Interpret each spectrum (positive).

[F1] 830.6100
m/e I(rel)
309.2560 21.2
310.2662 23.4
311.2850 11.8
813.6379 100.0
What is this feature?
Best ion formula, uncertain: C42H86NO14+. The selected precursor is its M+2 isotope peak. RT = 1471 s

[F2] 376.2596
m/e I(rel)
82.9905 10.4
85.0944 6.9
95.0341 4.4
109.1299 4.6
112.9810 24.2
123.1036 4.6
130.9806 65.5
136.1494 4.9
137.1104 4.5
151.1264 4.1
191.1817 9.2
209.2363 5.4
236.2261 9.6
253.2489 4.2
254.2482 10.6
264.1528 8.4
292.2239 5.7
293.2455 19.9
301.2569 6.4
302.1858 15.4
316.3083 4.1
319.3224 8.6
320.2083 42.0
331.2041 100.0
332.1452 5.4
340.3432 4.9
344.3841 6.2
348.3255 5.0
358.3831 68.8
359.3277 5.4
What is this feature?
Best ion formula, uncertain: C21H34N3O3+. This scan alone may not settle the call. RT = 1473 s

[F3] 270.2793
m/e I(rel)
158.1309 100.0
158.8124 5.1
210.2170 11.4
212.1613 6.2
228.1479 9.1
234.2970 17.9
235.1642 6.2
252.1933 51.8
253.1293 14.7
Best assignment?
Ion formula C17H36NO+; adduct and structure open. This scan alone may not settle the call. Much of the strong signal is not assigned to this ion. RT = 1477 s

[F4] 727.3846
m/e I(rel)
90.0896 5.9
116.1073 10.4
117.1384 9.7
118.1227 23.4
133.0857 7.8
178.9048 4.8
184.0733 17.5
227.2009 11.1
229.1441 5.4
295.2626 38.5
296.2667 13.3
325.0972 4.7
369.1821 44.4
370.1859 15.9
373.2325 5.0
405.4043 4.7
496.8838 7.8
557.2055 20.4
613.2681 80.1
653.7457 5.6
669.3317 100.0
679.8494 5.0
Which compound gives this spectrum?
Small ions: 118.1227 C6H16NO+, 117.1384 C6H17N2+. No formula scored well. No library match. RT = 1477 s

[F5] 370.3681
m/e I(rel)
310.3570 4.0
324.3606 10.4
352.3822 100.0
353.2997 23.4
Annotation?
Best ion formula, uncertain: C23H48NO2+. Much of the strong signal is not assigned to this ion. RT = 1481 s

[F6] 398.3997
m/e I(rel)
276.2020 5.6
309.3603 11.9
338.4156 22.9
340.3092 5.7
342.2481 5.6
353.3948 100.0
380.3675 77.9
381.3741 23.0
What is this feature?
Best ion formula, uncertain: C25H52NO2+. Much of the strong signal is not assigned to this ion. RT = 1484 s

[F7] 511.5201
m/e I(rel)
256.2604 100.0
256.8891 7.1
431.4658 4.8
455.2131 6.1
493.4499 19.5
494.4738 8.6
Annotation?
Best ion formula, uncertain: C32H67N2O2+. This scan alone may not settle the call. Much of the strong signal is not assigned to this ion. RT = 1486 s

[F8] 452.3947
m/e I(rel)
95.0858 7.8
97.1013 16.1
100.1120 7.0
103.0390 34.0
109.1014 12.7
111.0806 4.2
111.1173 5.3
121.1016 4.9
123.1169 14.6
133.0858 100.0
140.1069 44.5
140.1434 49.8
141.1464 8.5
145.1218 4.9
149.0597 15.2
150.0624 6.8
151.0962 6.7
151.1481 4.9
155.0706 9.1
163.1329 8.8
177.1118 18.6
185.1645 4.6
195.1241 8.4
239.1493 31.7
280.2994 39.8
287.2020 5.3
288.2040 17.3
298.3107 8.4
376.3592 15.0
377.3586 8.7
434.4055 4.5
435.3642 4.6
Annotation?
Ion formula C24H54NO6+; adduct and structure open. Class: Organooxygen compounds. This scan alone may not settle the call. RT = 1488 s.
Fragment ions: 95.0858 = C7H11+; 97.1013 = C7H13+; 103.0390 = C4H7O3+; 109.1014 = C8H13+; 111.0806 = C7H11O+; 111.1173 = C8H15+; 121.1016 = C9H13+; 123.1169 = C9H15+; 145.1218 = C8H17O2+; 151.0962 = C6H15O4+; 151.1481 = C11H19+; 155.0706 = C8H11O3+; 163.1329 = C8H19O3+; 239.1493 = C10H23O6+

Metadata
Sample origin: Homo sapiens
Mass spectrometer: LTQ Orbitrap Velos
Study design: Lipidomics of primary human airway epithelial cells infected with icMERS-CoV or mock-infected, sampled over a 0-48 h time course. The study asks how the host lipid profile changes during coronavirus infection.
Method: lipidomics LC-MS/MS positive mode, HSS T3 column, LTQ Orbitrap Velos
Time: 36 h
Material: primary human airway epithelial cells
Treatment: mock infection
Dataset: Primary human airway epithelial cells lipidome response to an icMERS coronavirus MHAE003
